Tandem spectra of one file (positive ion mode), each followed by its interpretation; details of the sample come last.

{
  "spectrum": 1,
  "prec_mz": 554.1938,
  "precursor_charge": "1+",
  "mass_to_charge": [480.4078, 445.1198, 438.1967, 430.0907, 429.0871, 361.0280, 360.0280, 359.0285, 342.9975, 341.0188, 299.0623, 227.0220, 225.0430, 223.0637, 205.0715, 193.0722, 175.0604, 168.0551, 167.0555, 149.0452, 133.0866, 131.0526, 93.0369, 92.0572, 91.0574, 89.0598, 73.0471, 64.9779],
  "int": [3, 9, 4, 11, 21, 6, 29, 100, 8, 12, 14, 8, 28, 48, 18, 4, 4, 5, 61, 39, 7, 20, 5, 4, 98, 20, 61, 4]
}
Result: By mass alone: 168.0551 C10H6N3+, 133.0866 C6H13O3+, 89.0598 C4H9O2+. Possible markers: 89.0598 (polyethylene glycol unit). No formula scored well. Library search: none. Retention 6.0 min.

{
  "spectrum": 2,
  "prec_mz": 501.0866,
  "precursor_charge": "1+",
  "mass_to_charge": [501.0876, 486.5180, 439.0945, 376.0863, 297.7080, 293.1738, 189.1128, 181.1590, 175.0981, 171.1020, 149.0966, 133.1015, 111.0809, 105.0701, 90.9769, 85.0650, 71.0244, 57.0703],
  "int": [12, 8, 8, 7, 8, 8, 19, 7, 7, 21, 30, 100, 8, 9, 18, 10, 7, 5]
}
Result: By mass alone: 171.1020 C9H15O3+, 149.0966 C10H13O+, 133.1015 C10H13+, 111.0809 C7H11O+, 105.0701 C8H9+, 85.0650 C5H9O+, 71.0244 C2H3N2O+, 57.0703 C4H9+. No formula scored well. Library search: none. Retention 6.4 min.

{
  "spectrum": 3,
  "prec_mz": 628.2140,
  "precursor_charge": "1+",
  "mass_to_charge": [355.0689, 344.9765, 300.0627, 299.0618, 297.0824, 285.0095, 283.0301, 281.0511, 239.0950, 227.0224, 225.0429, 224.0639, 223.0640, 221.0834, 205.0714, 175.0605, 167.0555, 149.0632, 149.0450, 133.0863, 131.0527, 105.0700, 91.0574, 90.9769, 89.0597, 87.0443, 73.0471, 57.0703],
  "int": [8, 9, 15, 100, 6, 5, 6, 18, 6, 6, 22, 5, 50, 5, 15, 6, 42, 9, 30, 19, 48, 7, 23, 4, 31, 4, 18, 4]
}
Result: By mass alone: 133.0863 C6H13O3+, 105.0700 C8H9+, 89.0597 C4H9O2+. Possible markers: 133.0863 (polyethylene glycol unit), 89.0597 (polyethylene glycol unit). No formula scored well. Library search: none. Retention 6.6 min.

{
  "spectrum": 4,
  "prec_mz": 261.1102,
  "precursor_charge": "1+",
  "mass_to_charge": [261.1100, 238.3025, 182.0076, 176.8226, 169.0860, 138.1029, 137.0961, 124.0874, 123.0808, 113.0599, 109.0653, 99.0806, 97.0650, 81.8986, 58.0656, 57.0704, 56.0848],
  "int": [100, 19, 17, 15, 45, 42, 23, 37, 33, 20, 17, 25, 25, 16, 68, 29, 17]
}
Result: By mass alone: 138.1029 C7H12N3+, 137.0961 C9H13O+, 123.0808 C8H11O+, 113.0599 C6H9O2+, 109.0653 C7H9O+, 99.0806 C6H11O+, 97.0650 C6H9O+, 58.0656 C3H8N+, 57.0704 C4H9+. No formula scored well. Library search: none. Retention 7.0 min.

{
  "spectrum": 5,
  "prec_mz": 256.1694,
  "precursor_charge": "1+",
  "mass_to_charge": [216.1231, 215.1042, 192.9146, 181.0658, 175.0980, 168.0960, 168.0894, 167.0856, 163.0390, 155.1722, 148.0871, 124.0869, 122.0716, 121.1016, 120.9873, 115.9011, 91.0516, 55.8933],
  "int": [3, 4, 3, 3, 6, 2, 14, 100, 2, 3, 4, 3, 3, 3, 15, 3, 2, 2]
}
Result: Tentative composition C17H22NO+. Estimated probability 0.78. Retention 8.2 min.
Annotated peaks: 167.0856 C13H11+

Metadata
Run details: blank or medium control
